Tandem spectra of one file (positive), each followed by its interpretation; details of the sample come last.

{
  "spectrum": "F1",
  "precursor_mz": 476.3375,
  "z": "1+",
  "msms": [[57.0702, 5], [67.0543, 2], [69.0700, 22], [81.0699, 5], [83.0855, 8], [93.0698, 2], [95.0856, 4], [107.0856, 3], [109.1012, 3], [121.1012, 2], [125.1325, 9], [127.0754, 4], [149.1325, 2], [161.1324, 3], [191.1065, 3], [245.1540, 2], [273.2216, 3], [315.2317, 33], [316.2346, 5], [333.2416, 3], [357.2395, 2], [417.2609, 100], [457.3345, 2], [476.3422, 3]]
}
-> C28H46NO5+; most likely C28H42O5 as [M+NH4]+. No structure assigned. Elutes at 7.6 min.

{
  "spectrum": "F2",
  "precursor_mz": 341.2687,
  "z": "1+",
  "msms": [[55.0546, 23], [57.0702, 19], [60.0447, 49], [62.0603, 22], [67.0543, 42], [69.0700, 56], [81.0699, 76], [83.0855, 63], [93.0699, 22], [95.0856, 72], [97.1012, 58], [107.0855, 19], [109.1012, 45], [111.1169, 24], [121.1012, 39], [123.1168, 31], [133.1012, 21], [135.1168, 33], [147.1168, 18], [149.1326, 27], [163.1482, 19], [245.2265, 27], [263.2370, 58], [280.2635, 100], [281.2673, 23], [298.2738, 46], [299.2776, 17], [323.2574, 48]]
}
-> C20H37O4+; most likely C20H36O4 as [M+H]+. No structure assigned. Elutes at 7.6 min.
Assigned peaks: 55.0546 C4H7+ | 57.0702 C4H9+ | 67.0543 C5H7+ | 69.0700 C5H9+ | 81.0699 C6H9+ | 83.0855 C6H11+ | 93.0699 C7H9+ | 95.0856 C7H11+ | 97.1012 C7H13+ | 107.0855 C8H11+ | 109.1012 C8H13+ | 111.1169 C8H15+ | 123.1168 C9H15+ | 133.1012 C10H13+ | 135.1168 C10H15+ | 147.1168 C11H15+ (loss of C9H22O4) | 149.1326 C11H17+ (loss of C9H20O4) | 163.1482 C12H19+ (loss of C8H18O4) | 245.2265 C18H29+ (loss of C2H8O4) | 263.2370 C18H31O+ (loss of C2H6O3) | 323.2574 C20H35O3+ (loss of H2O)

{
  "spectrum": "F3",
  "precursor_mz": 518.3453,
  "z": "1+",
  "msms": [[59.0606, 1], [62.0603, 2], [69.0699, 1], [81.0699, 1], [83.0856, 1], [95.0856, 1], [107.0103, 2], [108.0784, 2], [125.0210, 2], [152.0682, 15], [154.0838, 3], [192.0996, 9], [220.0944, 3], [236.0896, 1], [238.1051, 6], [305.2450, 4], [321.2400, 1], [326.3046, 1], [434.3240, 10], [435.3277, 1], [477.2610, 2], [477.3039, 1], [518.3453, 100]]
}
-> C28H49NNaO6+; most likely C28H49NO6 as [M+Na]+. No structure assigned. Elutes at 7.6 min.
Assigned peaks: 62.0603 C2H8NO+ | 69.0699 C5H9+ | 81.0699 C6H9+ | 107.0103 C4H4NaO2+ | 108.0784 C5H11NNa+ | 125.0210 C4H6NaO3+ | 152.0682 C6H11NNaO2+ | 154.0838 C6H13NNaO2+ | 192.0996 C9H15NNaO2+ | 220.0944 C10H15NNaO3+ | 238.1051 C10H17NNaO4+ | 305.2450 C18H34NaO2+ | 321.2400 C18H34NaO3+ (loss of C10H15NO3) | 326.3046 C20H40NO2+ (loss of C8H9NaO4) | 434.3240 C24H45NNaO4+ (loss of C4H4O2) | 518.3453 C28H49NNaO6+ (precursor)

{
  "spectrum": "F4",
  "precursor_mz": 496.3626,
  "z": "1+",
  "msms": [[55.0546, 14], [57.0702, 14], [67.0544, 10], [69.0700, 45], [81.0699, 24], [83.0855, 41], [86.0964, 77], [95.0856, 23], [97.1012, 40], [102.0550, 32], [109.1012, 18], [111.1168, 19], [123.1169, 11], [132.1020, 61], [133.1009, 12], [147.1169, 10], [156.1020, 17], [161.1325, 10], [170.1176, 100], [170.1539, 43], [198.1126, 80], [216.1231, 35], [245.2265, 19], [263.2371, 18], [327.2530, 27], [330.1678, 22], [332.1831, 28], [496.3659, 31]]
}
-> C28H50NO6+; most likely C28H49NO6 as [M+H]+. No structure assigned. Elutes at 7.6 min.
Assigned peaks: 55.0546 C4H7+ | 57.0702 C4H9+ | 67.0544 C5H7+ | 69.0700 C5H9+ | 81.0699 C6H9+ | 83.0855 C6H11+ | 86.0964 C5H12N+ | 95.0856 C7H11+ | 97.1012 C7H13+ | 102.0550 C4H8NO2+ | 109.1012 C8H13+ | 111.1168 C8H15+ | 123.1169 C9H15+ | 132.1020 C6H14NO2+ | 133.1009 C10H13+ | 147.1169 C11H15+ | 156.1020 C8H14NO2+ | 161.1325 C12H17+ | 170.1176 C9H16NO2+ | 170.1539 C10H20NO+ | 198.1126 C10H16NO3+ | 216.1231 C10H18NO4+ | 245.2265 C18H29+ | 263.2371 C18H31O+ | 327.2530 C19H35O4+ (loss of C9H15NO2) | 496.3659 C28H50NO6+ (precursor)

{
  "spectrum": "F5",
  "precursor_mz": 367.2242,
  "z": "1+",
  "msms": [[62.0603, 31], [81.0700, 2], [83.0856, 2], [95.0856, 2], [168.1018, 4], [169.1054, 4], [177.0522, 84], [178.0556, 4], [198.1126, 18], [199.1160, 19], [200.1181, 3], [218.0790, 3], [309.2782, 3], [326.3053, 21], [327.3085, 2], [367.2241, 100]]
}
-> C22H32NaO3+; most likely C22H32O3 as [M+Na]+. No structure assigned. Elutes at 7.6 min.

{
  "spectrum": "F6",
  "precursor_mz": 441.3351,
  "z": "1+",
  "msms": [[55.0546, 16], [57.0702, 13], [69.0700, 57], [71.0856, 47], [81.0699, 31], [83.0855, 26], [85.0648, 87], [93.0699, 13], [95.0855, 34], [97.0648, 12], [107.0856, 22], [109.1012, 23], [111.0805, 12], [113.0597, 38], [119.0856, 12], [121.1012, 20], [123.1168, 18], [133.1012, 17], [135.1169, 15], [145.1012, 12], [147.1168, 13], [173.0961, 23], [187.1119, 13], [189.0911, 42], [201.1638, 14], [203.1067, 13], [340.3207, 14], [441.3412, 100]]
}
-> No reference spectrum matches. No formula scored well. By mass alone: 147.1168 C11H15+, 145.1012 C11H13+, 135.1169 C10H15+, 133.1012 C10H13+, 123.1168 C9H15+, 119.0856 C9H11+, 113.0597 C6H9O2+, 111.0805 C7H11O+, 109.1012 C8H13+, 107.0856 C8H11+, 97.0648 C6H9O+, 95.0855 C7H11+, 93.0699 C7H9+, 85.0648 C5H9O+, 83.0855 C6H11+, 81.0699 C6H9+, 71.0856 C5H11+, 69.0700 C5H9+, 57.0702 C4H9+, 55.0546 C4H7+. Elutes at 7.7 min.

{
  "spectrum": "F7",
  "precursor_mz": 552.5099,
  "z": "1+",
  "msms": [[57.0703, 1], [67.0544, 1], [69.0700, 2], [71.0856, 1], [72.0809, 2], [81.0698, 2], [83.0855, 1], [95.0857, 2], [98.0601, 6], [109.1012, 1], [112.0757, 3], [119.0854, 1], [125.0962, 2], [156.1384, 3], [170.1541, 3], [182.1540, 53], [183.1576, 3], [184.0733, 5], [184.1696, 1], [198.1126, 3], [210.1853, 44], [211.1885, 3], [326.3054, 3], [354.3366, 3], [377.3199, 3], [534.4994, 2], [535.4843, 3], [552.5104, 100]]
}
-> Best ion formula, uncertain: C33H66N3O3+. A better scan would help confirm this. Elutes at 7.7 min.
Assigned peaks: 72.0809 C4H10N+ | 98.0601 C5H8NO+ | 112.0757 C6H10NO+ | 156.1384 C9H18NO+ | 170.1541 C10H20NO+ | 182.1540 C11H20NO+ | 198.1126 C10H16NO3+ | 210.1853 C13H24NO+ | 326.3054 C20H40NO2+ | 354.3366 C22H44NO2+ (loss of C11H22N2O) | 535.4843 C33H63N2O3+ (loss of NH3) | 552.5104 C33H66N3O3+ (precursor)

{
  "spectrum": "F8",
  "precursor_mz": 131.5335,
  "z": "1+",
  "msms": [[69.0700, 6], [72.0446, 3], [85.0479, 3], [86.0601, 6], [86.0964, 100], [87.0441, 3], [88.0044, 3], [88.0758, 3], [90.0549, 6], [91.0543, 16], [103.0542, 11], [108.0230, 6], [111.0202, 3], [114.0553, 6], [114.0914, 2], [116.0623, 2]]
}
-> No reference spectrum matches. No formula scored well. Elutes at 7.7 min.

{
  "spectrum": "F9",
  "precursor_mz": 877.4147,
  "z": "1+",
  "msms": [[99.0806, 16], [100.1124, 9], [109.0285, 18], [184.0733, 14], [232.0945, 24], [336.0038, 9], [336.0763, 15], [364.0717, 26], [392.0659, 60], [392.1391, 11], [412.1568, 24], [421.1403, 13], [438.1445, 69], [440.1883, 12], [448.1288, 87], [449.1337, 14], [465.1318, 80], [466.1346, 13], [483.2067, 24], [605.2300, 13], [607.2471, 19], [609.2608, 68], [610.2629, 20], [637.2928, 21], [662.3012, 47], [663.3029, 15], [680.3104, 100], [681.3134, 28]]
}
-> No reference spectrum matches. No formula scored well. By mass alone: 109.0285 C6H5O2+, 100.1124 C6H14N+, 99.0806 C6H11O+. Elutes at 7.7 min.

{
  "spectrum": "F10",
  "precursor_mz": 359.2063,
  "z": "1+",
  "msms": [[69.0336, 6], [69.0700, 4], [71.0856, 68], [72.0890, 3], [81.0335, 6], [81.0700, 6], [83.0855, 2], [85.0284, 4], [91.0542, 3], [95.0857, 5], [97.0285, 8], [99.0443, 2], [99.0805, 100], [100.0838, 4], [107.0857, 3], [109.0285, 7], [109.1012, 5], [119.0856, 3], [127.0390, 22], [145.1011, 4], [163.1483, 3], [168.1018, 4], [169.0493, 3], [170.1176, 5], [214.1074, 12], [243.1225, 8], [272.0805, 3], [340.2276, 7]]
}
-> Composition C18H31O7+; not identified further. A better scan would help confirm this. Elutes at 7.7 min.
Assigned peaks: 69.0336 C4H5O+ | 71.0856 C5H11+ | 81.0335 C5H5O+ | 81.0700 C6H9+ | 95.0857 C7H11+ | 97.0285 C5H5O2+ | 99.0805 C6H11O+ | 109.0285 C6H5O2+ | 109.1012 C8H13+ | 127.0390 C6H7O3+ | 145.1011 C11H13+ | 243.1225 C12H19O5+ (loss of C6H12O2)

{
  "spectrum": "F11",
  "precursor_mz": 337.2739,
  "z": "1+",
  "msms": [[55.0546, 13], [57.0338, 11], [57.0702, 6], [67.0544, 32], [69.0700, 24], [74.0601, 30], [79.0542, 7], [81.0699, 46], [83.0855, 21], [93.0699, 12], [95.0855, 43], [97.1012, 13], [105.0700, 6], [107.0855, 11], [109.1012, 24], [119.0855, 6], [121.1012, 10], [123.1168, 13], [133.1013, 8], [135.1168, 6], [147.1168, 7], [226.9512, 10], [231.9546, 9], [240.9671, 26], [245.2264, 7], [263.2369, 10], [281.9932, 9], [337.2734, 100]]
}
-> A weak lead: MG 18:2, C21H38O4, [M+H-H2O]+. Elutes at 7.7 min.
Assigned peaks: 55.0546 C4H7+ | 57.0338 C3H5O+ | 57.0702 C4H9+ | 67.0544 C5H7+ | 69.0700 C5H9+ | 79.0542 C6H7+ | 81.0699 C6H9+ | 83.0855 C6H11+ | 93.0699 C7H9+ | 95.0855 C7H11+ | 97.1012 C7H13+ | 105.0700 C8H9+ | 107.0855 C8H11+ | 109.1012 C8H13+ | 119.0855 C9H11+ | 123.1168 C9H15+ | 133.1013 C10H13+ | 135.1168 C10H15+ | 147.1168 C11H15+ (loss of C10H22O3) | 245.2264 C18H29+ (loss of C3H8O3) | 263.2369 C18H31O+ (loss of C3H6O2) | 337.2734 C21H37O3+ (precursor)

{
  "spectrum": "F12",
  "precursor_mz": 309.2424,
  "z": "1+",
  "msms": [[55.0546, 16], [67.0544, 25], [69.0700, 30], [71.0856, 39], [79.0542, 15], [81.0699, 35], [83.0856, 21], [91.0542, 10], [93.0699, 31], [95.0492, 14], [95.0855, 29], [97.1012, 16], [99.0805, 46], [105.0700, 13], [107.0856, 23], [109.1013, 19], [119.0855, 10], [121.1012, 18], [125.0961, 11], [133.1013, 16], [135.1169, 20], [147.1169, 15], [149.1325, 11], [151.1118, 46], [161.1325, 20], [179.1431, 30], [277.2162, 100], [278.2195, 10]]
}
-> Probably FA 18:3;O methyl ester, C19H32O3, as [M+H]+. Elutes at 7.7 min.
Assigned peaks: 55.0546 C4H7+ | 67.0544 C5H7+ | 69.0700 C5H9+ | 71.0856 C5H11+ | 79.0542 C6H7+ | 81.0699 C6H9+ | 83.0856 C6H11+ | 91.0542 C7H7+ | 93.0699 C7H9+ | 95.0492 C6H7O+ | 95.0855 C7H11+ | 97.1012 C7H13+ | 99.0805 C6H11O+ | 105.0700 C8H9+ | 107.0856 C8H11+ | 109.1013 C8H13+ | 119.0855 C9H11+ (loss of C10H22O3) | 125.0961 C8H13O+ (loss of C11H20O2) | 133.1013 C10H13+ (loss of C9H20O3) | 135.1169 C10H15+ (loss of C9H18O3) | 147.1169 C11H15+ (loss of C8H18O3) | 149.1325 C11H17+ (loss of C8H16O3) | 151.1118 C10H15O+ (loss of C9H18O2) | 161.1325 C12H17+ (loss of C7H16O3) | 179.1431 C12H19O+ (loss of C7H14O2) | 277.2162 C18H29O2+ (loss of CH4O)

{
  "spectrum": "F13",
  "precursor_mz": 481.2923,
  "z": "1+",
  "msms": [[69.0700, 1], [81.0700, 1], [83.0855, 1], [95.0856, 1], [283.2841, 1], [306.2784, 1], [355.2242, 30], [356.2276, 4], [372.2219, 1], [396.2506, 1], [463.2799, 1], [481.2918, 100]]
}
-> C28H42NaO5+; most likely C28H42O5 as [M+Na]+. No structure assigned. Class: Prenol lipids. Elutes at 7.7 min.
Chance of each structure for C28H42O5 [M+Na]+: Chaxine B, CC(C)C(C)C=CC(C)C1CCC2C(=CC(=O)OC3(C)CCC(O)CC3=O)C(=O)CCC21C: 30% | CC(C)C(C)C=CC(C)C1CCC2C(=CC(=O)OC3CCC(C)(O)C(=O)C3)C(=O)CCC21C: 5% | not listed: 65%
Assigned peaks: 355.2242 C21H32NaO3+ (loss of C7H10O2) | 481.2918 C28H42NaO5+ (precursor)

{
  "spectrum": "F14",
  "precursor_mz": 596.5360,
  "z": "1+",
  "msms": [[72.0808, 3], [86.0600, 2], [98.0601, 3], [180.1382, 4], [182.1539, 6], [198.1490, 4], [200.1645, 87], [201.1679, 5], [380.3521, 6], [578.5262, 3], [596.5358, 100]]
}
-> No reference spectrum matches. Candidate ion formulas, none certain: C35H70N3O4+ (score 0.39, explains 90%). Elutes at 7.7 min.

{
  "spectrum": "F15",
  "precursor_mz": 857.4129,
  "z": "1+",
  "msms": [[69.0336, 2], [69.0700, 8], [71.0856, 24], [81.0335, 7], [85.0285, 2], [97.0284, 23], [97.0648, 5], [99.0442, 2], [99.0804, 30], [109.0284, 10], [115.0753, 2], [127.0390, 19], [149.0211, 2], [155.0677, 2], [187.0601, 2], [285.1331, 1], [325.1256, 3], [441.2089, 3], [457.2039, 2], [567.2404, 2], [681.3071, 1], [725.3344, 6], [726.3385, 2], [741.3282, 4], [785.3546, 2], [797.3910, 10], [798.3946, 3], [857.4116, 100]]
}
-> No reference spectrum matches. No formula scored well. Mass differences fit C2H4O2 to 797.3910. By mass alone: 127.0390 C6H7O3+, 115.0753 C6H11O2+, 109.0284 C6H5O2+, 99.0804 C6H11O+, 99.0442 C5H7O2+, 97.0648 C6H9O+, 97.0284 C5H5O2+, 85.0285 C4H5O2+, 81.0335 C5H5O+, 71.0856 C5H11+, 69.0700 C5H9+, 69.0336 C4H5O+. Elutes at 7.7 min.

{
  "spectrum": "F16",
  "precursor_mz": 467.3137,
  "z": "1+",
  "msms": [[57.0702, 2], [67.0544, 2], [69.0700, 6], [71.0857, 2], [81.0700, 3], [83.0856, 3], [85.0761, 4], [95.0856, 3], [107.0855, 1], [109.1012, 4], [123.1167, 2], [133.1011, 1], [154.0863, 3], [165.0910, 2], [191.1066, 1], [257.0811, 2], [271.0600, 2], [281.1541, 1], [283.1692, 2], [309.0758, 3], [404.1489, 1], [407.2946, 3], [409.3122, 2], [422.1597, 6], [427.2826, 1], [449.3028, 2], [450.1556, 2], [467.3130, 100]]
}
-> C28H44NaO4+; most likely C28H44O4 as [M+Na]+. No structure assigned. A better scan would help confirm this. Elutes at 7.7 min.
Assigned peaks: 57.0702 C4H9+ | 67.0544 C5H7+ | 69.0700 C5H9+ | 71.0857 C5H11+ | 81.0700 C6H9+ | 83.0856 C6H11+ | 95.0856 C7H11+ | 107.0855 C8H11+ | 109.1012 C8H13+ | 123.1167 C9H15+ | 133.1011 C10H13+ | 165.0910 C10H13O2+ | 191.1066 C12H15O2+ | 283.1692 C19H23O2+ (loss of C9H21NaO2) | 407.2946 C28H39O2+ (loss of H5NaO2) | 427.2826 C25H40NaO4+ (loss of C3H4) | 449.3028 C28H42NaO3+ (loss of H2O) | 467.3130 C28H44NaO4+ (precursor)

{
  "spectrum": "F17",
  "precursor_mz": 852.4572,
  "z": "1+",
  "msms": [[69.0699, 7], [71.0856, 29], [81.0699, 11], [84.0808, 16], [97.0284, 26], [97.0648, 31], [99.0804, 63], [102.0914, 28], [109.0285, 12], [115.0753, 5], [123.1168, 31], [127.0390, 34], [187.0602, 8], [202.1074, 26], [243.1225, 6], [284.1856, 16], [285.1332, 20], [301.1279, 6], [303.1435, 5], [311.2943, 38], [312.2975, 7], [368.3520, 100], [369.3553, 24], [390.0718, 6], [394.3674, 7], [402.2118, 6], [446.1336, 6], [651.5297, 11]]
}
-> Best ion formula, uncertain: C40H70NO18+. Elutes at 7.7 min.
Assigned peaks: 69.0699 C5H9+ | 71.0856 C5H11+ | 81.0699 C6H9+ | 97.0284 C5H5O2+ | 97.0648 C6H9O+ | 99.0804 C6H11O+ | 109.0285 C6H5O2+ | 115.0753 C6H11O2+ | 123.1168 C9H15+ | 127.0390 C6H7O3+ | 187.0602 C8H11O5+ | 202.1074 C9H16NO4+ | 243.1225 C12H19O5+ | 284.1856 C15H26NO4+ | 285.1332 C14H21O6+ | 301.1279 C14H21O7+ | 303.1435 C14H23O7+ | 311.2943 C20H39O2+ | 368.3520 C23H46NO2+ | 394.3674 C25H48NO2+ | 402.2118 C19H32NO8+

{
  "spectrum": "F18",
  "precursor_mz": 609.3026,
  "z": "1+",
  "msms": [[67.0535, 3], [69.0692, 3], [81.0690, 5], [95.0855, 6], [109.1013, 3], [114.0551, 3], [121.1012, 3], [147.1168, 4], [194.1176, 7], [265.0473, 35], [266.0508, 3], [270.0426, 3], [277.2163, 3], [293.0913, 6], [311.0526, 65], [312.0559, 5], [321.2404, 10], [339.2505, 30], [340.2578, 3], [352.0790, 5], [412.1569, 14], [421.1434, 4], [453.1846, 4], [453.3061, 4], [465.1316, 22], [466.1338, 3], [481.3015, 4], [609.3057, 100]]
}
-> C33H46NaO9+; most likely C33H46O9 as [M+Na]+. No structure assigned. Elutes at 7.7 min.
Assigned peaks: 67.0535 C5H7+ | 69.0692 C5H9+ | 81.0690 C6H9+ | 95.0855 C7H11+ | 109.1013 C8H13+ | 147.1168 C11H15+ | 265.0473 C14H10NaO4+ | 277.2163 C18H29O2+ | 311.0526 C15H12NaO6+ | 321.2404 C18H34NaO3+ | 339.2505 C18H36NaO4+ | 609.3057 C33H46NaO9+ (precursor)

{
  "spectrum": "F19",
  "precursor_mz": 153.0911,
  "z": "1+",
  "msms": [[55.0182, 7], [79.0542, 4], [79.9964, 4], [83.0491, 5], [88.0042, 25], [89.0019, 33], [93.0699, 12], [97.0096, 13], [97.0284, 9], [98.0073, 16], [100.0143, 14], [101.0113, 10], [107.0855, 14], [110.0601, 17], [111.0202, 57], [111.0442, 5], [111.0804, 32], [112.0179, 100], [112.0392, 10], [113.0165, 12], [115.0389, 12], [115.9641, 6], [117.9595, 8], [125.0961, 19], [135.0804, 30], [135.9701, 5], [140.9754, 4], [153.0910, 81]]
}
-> Best ion formula, uncertain: C9H13O2+. Much of the strong signal is not assigned to this ion. Elutes at 7.8 min.

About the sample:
Organism: Alternaria
Mass spectrometer: Q Exactive
Material: fungal culture extract
Time: 3 weeks
Extract: ethyl acetate
Method: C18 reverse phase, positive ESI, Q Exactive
Project: Chemical and Genetic Fungal Diversity
MassIVE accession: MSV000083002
